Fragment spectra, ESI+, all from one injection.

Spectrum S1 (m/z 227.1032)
- m/z: 116.071 | I: 100 [C5H10NO2+]
- m/z: 84.045 | I: 49 [C4H6NO+]
- m/z: 227.103 | I: 38 [C10H15N2O4+ precursor]
- m/z: 181.097 | I: 17 [C9H13N2O2+]
- m/z: 209.093 | I: 14 [C10H13N2O3+]
- m/z: 90.977 | I: 13
Tentatively PyroGlu-Pro, O=C1CCC(C(=O)N2CCCC2C(=O)O)N1 or a related isomer (C10H14N2O4, [M+H]+). Likely class: Carboxylic acids and derivatives. Confidence 0.53. It comes off at 1.1 min.
Ranked candidates for C10H14N2O4 [M+H]+: PyroGlu-Pro, O=C1CCC(C(=O)N2CCCC2C(=O)O)N1: 0.53; CC1=NC(C(=O)N2CCCC2C(=O)O)CO1: 0.05; Cyclo(Pro-Glu), O=C(O)CCC1NC(=O)C2CCCN2C1=O: 0.03; other: 0.39

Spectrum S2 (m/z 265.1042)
- m/z: 146.064 | I: 100 [C6H12NOS+]
- m/z: 118.032 | I: 36 [C4H8NOS+]
- m/z: 265.104 | I: 15 [C10H21N2O2S2+ precursor]
- m/z: 195.063 | I: 3
Tentative composition C10H21N2O2S2+. Confidence 0.66. It comes off at 2.4 min.
Ranked candidates for C10H20N2O2S2 [M+H]+: N-[2-(2-acetamidoethyldisulfanyl)ethyl]-2-methylpropanamide, CC(=O)NCCSSCCNC(=O)C(C)C: 0.45; other: 0.55

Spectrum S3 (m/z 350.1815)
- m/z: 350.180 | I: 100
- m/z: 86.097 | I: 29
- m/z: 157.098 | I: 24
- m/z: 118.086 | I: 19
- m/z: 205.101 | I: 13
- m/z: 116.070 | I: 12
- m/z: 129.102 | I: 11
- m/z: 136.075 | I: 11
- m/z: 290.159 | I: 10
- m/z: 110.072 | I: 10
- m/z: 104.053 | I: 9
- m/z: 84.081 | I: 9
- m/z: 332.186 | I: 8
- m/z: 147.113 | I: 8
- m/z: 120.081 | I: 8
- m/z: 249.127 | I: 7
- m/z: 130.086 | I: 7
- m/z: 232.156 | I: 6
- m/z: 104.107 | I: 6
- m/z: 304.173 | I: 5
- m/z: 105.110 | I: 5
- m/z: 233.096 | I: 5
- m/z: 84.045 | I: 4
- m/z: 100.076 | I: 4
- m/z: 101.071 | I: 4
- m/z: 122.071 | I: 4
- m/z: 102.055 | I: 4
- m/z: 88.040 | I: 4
Low-mass fragments fit 157.098 C7H13N2O2+, 147.113 C6H15N2O2+, 130.086 C6H12NO2+, 122.071 C6H8N3+, 120.081 C8H10N+, 118.086 C5H12NO2+, 116.070 C5H10NO2+, 110.072 C5H8N3+, 104.107 C5H14NO+, 102.055 C4H8NO2+, 101.071 C4H9N2O+, 100.076 C5H10NO+, 88.040 C3H6NO2+, 86.097 C5H12N+, 84.081 C5H10N+, 84.045 C4H6NO+. Formula: undetermined. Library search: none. It comes off at 2.0 min.

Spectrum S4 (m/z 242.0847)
- m/z: 133.032 | I: 100 [C5H9O2S+]
- m/z: 242.085 | I: 56 [C11H16NO3S+ precursor]
- m/z: 110.060 | I: 29 [C6H8NO+]
- m/z: 87.027 | I: 14 [C4H7S+]
- m/z: 185.044 | I: 4
- m/z: 196.061 | I: 3
Ion C11H16NO3S+, likely [M+H]+ of C11H15NO3S; structure open. Confidence 0.79. It comes off at 2.1 min.
Ranked candidates for C11H15NO3S [M+H]+: CSCCC(Nc1ccc(O)cc1)C(=O)O (in silico): 0.19; other: 0.81

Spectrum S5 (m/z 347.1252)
- m/z: 347.125 | I: 100 [C17H19N2O6+ precursor]
- m/z: 241.098 | I: 24 [C14H13N2O2+]
- m/z: 287.103 | I: 24 [C15H15N2O4+]
- m/z: 301.119 | I: 22 [C16H17N2O4+]
- m/z: 226.086 | I: 17 [C14H12NO2+]
- m/z: 116.071 | I: 17 [C5H10NO2+]
- m/z: 269.092 | I: 13 [C15H13N2O3+]
- m/z: 182.081 | I: 13 [C9H12NO3+]
- m/z: 268.097 | I: 12 [C16H14NO3+]
- m/z: 166.050 | I: 9 [C8H8NO3+]
- m/z: 138.055 | I: 8 [C7H8NO2+]
- m/z: 311.102 | I: 8 [C17H15N2O4+]
- m/z: 319.131 | I: 7 [C16H19N2O5+]
- m/z: 133.032 | I: 7
- m/z: 283.108 | I: 7 [C16H15N2O3+]
- m/z: 329.113 | I: 7 [C17H17N2O5+]
- m/z: 286.108 | I: 7 [C16H16NO4+]
- m/z: 164.071 | I: 6 [C9H10NO2+]
- m/z: 86.097 | I: 6 [C5H12N+]
- m/z: 259.108 | I: 5 [C14H15N2O3+]
- m/z: 256.098 | I: 4 [C15H14NO3+]
- m/z: 215.082 | I: 4 [C12H11N2O2+]
- m/z: 104.053 | I: 4
- m/z: 240.103 | I: 3 [C15H14NO2+]
- m/z: 227.081 | I: 3 [C13H11N2O2+]
- m/z: 267.113 | I: 3 [C16H15N2O2+]
- m/z: 283.170 | I: 3
- m/z: 284.093 | I: 3 [C16H14NO4+]
Ion C17H19N2O6+, likely [M+H]+ of C17H18N2O6; structure open. Confidence 0.79. It comes off at 2.2 min.

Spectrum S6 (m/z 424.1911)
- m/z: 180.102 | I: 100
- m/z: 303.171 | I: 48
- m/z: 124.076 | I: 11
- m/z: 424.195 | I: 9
Tentative formulas, best first: C20H30N3O5S+ 0.58. Top candidate: [M+H]+ of C20H29N3O5S. Assuming C20H30N3O5S+: assigned ions: 303.171 C17H23N2O3+, 180.102 C10H14NO2+, 124.076 C7H10NO+. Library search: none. It comes off at 2.4 min.

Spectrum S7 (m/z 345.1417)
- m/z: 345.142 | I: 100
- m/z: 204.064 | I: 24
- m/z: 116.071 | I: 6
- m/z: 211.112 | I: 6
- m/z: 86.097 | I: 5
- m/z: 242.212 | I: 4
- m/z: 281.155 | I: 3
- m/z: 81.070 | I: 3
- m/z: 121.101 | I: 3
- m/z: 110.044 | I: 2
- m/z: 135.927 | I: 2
Low-mass fragments fit 121.101 C9H13+, 116.071 C5H10NO2+, 86.097 C5H12N+, 81.070 C6H9+. Formula: undetermined. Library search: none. It comes off at 2.3 min.

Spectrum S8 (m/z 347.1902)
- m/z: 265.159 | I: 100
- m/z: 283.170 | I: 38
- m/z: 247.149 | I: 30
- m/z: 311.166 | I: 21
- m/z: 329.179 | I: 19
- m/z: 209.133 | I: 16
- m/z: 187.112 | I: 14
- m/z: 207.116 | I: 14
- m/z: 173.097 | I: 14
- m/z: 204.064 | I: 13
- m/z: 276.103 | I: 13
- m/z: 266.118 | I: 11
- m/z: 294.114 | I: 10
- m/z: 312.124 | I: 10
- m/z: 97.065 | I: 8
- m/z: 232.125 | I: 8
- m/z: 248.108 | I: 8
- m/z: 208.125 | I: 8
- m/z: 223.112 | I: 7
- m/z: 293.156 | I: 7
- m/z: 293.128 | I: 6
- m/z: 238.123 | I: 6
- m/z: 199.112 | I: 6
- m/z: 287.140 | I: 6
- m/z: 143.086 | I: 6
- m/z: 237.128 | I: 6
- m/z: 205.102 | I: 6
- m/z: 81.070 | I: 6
Losses from the precursor: H2O to 329.179. Low-mass fragments fit 143.086 C11H11+, 97.065 C6H9O+, 81.070 C6H9+. Tentative formulas, best first: C19H28N2O2P+ 0.45. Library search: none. It comes off at 2.3 min.

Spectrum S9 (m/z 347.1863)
- m/z: 265.159 | I: 100 [C19H21O+]
- m/z: 283.170 | I: 35 [C19H23O2+]
- m/z: 311.165 | I: 32 [C20H23O3+]
- m/z: 247.148 | I: 30 [C19H19+]
- m/z: 187.112 | I: 18 [C13H15O+]
- m/z: 329.177 | I: 17 [C20H25O4+]
- m/z: 207.117 | I: 16
- m/z: 347.187 | I: 14 [C20H27O5+ precursor]
- m/z: 173.096 | I: 13 [C12H13O+]
- m/z: 209.133 | I: 13 [C16H17+]
- m/z: 301.120 | I: 12
- m/z: 181.102 | I: 9 [C14H13+]
- m/z: 97.065 | I: 9 [C6H9O+]
- m/z: 199.112 | I: 9 [C14H15O+]
- m/z: 86.097 | I: 9
- m/z: 213.129 | I: 9
- m/z: 249.110 | I: 8
- m/z: 116.071 | I: 7
- m/z: 237.128 | I: 7 [C17H17O+]
- m/z: 293.154 | I: 7 [C20H21O2+]
- m/z: 195.117 | I: 7 [C15H15+]
- m/z: 208.125 | I: 7
- m/z: 143.086 | I: 7 [C11H11+]
- m/z: 225.128 | I: 7 [C16H17O+]
- m/z: 223.112 | I: 6
- m/z: 287.104 | I: 6
- m/z: 232.125 | I: 6
- m/z: 219.116 | I: 6 [C17H15+]
Tentative composition C20H27O5+. Confidence 0.88. It comes off at 2.2 min.

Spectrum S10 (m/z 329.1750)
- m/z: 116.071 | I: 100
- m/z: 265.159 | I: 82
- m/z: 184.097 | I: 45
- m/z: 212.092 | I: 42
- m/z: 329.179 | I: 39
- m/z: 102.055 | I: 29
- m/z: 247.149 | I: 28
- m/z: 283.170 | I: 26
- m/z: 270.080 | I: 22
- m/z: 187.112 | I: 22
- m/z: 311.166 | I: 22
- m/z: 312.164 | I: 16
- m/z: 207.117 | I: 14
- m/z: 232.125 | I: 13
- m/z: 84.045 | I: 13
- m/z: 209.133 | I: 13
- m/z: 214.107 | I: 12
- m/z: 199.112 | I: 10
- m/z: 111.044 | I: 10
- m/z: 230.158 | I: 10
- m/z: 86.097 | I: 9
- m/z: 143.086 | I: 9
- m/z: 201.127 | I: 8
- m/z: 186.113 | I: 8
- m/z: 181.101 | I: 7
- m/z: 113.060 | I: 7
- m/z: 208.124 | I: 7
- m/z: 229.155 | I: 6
Composition C20H25O4+; not identified further. This scan alone may not settle the call. Some main peaks are unassigned, so the spectrum may be mixed. It comes off at 2.3 min.

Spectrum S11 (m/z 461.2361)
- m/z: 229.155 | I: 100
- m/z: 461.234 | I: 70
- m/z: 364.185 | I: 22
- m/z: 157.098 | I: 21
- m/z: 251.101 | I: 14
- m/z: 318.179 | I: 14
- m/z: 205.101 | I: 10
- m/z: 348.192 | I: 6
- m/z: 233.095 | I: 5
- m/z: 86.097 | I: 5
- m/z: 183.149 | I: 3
Low-mass fragments fit 157.098 C7H13N2O2+. Tentative formulas, best first: C18H33N6O8+ 0.30. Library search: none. It comes off at 2.3 min.

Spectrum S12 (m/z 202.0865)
- m/z: 160.076 | I: 100 [C10H10NO+]
- m/z: 202.087 | I: 26 [C12H12NO2+ precursor]
- m/z: 170.061 | I: 11 [C11H8NO+]
- m/z: 132.970 | I: 9
- m/z: 160.964 | I: 8
- m/z: 143.073 | I: 8
- m/z: 167.107 | I: 7
Tentative composition C12H12NO2+. Confidence 0.50. It comes off at 2.2 min.

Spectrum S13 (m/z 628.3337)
- m/z: 415.219 | I: 100 [C18H31N4O7+]
- m/z: 284.125 | I: 42
- m/z: 155.082 | I: 37 [C7H11N2O2+]
- m/z: 243.134 | I: 19 [C11H19N2O4+]
- m/z: 86.097 | I: 17 [C5H12N+]
- m/z: 186.124 | I: 14 [C8H16N3O2+]
- m/z: 187.072 | I: 9
- m/z: 197.129 | I: 9 [C10H17N2O2+]
- m/z: 256.130 | I: 8 [C11H18N3O4+]
- m/z: 127.087 | I: 8 [C6H11N2O+]
- m/z: 302.135 | I: 6
- m/z: 132.102 | I: 6 [C6H14NO2+]
- m/z: 136.076 | I: 5 [C8H10NO+]
- m/z: 141.102 | I: 5 [C7H13N2O+]
- m/z: 84.044 | I: 5 [C4H6NO+]
- m/z: 214.119 | I: 4 [C9H16N3O3+]
- m/z: 318.163 | I: 4
- m/z: 261.145 | I: 3
- m/z: 201.125 | I: 3
Ion C27H46N7O10+, likely [M+H]+ of C27H45N7O10; structure open. Confidence 0.89. It comes off at 2.1 min.

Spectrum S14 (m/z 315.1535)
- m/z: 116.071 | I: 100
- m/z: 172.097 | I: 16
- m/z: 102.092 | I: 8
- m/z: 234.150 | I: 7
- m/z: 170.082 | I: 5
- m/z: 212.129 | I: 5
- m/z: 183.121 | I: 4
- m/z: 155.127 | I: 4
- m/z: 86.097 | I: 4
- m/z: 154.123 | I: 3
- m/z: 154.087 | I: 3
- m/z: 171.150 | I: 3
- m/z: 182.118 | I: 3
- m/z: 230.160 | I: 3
Low-mass fragments fit 172.097 C8H14NO3+, 116.071 C5H10NO2+, 102.092 C5H12NO+. Formula: undetermined. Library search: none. It comes off at 2.2 min.

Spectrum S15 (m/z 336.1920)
- m/z: 120.081 | I: 100 [C8H10N+]
- m/z: 177.103 | I: 84 [C10H13N2O+]
- m/z: 143.118 | I: 47 [C7H15N2O+]
- m/z: 86.097 | I: 42 [C5H12N+]
- m/z: 166.086 | I: 19 [C9H12NO2+]
- m/z: 205.098 | I: 17 [C11H13N2O2+]
- m/z: 116.071 | I: 11 [C5H10NO2+]
- m/z: 132.102 | I: 9 [C6H14NO2+]
- m/z: 171.113 | I: 8 [C8H15N2O2+]
- m/z: 126.022 | I: 6
- m/z: 318.135 | I: 4
- m/z: 133.102 | I: 4
- m/z: 147.116 | I: 3
- m/z: 279.171 | I: 3
- m/z: 131.086 | I: 3
Tentatively Gly-Leu-Phe, CC(C)CC(NC(=O)CN)C(=O)NC(Cc1ccccc1)C(=O)O or a related isomer (C17H25N3O4, [M+H]+). Confidence 0.51. It comes off at 2.3 min.
Ranked candidates for C17H25N3O4 [M+H]+: Gly-Leu-Phe, CC(C)CC(NC(=O)CN)C(=O)NC(Cc1ccccc1)C(=O)O: 0.29; Gly-Phe-Leu, CC(C)CC(NC(=O)C(Cc1ccccc1)NC(=O)CN)C(=O)O: 0.05; Gly-Phe-Ile, CCC(C)C(NC(=O)C(Cc1ccccc1)NC(=O)CN)C(=O)O: 0.05; Gly-Ile-Phe, CCC(C)C(NC(=O)CN)C(=O)NC(Cc1ccccc1)C(=O)O: 0.05; other: 0.56

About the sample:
Sample origin: Mus musculus
Acquired on: Q Exactive
Material: feces
Data set: IHCair BSH mouse fecal QE
MassIVE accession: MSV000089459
